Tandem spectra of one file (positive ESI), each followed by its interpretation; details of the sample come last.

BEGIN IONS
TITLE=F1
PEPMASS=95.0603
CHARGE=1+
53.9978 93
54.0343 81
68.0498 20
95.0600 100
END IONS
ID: Fragments with one fitting formula: 68.0498 C4H6N+, 54.0343 C3H4N+. tR 482 s.

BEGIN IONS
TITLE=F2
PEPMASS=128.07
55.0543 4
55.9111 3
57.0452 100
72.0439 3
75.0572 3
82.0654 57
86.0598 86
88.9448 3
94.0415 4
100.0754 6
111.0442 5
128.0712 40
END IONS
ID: Fragments with one fitting formula: 111.0442 C6H7O2+, 100.0754 C5H10NO+, 86.0598 C4H8NO+, 82.0654 C5H8N+. tR 483 s.

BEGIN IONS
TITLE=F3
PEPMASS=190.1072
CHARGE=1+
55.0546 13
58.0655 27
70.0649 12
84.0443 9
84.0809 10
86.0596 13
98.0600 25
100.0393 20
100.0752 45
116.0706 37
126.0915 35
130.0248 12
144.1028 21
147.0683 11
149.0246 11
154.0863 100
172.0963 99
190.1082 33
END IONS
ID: Fragments with one fitting formula: 126.0915 C7H12NO+, 116.0706 C5H10NO2+, 100.0393 C4H6NO2+, 98.0600 C5H8NO+, 86.0596 C4H8NO+, 84.0809 C5H10N+, 84.0443 C4H6NO+, 70.0649 C4H8N+, 58.0655 C3H8N+, 55.0546 C4H7+. tR 485 s.

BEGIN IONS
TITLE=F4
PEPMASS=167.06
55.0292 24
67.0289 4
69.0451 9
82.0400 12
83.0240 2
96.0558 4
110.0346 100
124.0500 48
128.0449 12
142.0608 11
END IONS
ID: Unassigned. tR 486 s.

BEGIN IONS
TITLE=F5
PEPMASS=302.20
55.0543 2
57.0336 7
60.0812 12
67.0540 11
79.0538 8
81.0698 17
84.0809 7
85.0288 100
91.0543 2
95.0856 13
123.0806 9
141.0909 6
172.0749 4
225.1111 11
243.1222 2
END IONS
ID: Fragments with one fitting formula: 123.0806 C8H11O+, 95.0856 C7H11+, 85.0288 C4H5O2+, 84.0809 C5H10N+, 81.0698 C6H9+, 79.0538 C6H7+, 67.0540 C5H7+, 60.0812 C3H10N+, 57.0336 C3H5O+. Often a marker: 85.0288 (the acylcarnitine marker); isomers are possible. tR 483 s.

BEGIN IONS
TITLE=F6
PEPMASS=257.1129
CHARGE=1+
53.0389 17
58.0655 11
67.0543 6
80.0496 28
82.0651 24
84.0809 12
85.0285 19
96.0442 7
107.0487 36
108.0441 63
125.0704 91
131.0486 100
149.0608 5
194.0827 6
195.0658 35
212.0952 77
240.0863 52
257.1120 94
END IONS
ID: Fragments with one fitting formula: 108.0441 C6H6NO+, 107.0487 C7H7O+, 96.0442 C5H6NO+, 85.0285 C4H5O2+, 84.0809 C5H10N+, 82.0651 C5H8N+, 80.0496 C5H6N+, 67.0543 C5H7+, 58.0655 C3H8N+, 53.0389 C4H5+. tR 482 s.

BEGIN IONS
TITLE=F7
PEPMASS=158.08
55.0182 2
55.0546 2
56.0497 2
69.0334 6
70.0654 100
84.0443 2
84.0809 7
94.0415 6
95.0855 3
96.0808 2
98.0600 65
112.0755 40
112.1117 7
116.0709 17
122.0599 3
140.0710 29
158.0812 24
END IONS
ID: Fragments with one fitting formula: 140.0710 C7H10NO2+, 116.0709 C5H10NO2+, 112.0755 C6H10NO+, 98.0600 C5H8NO+, 84.0809 C5H10N+, 70.0654 C4H8N+, 69.0334 C4H5O+. Often a marker: 70.0654 (proline immonium); isomers are possible. tR 481 s.

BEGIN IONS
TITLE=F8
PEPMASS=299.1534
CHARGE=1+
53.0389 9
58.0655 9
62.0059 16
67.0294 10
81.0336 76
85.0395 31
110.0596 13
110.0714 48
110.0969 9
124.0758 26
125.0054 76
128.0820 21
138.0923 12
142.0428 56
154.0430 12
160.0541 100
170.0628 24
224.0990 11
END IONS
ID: Fragments with one fitting formula: 128.0820 C5H10N3O+, 124.0758 C7H10NO+, 110.0969 C7H12N+, 110.0714 C5H8N3+, 110.0596 C6H8NO+, 85.0395 C3H5N2O+, 81.0336 C5H5O+, 67.0294 C3H3N2+, 58.0655 C3H8N+, 53.0389 C4H5+. Often a marker: 110.0714 (histidine immonium); isomers are possible. tR 481 s.

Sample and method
Sample origin: Homo sapiens
Instrument: Q Exactive
Clinical group: resistant hypertension patients
Smoking: ExSmoker
Extract: chloroform/methanol/water (1:3:1)
Material: urine
Method: pHILIC, Q Exactive, positive mode MS/MS
Data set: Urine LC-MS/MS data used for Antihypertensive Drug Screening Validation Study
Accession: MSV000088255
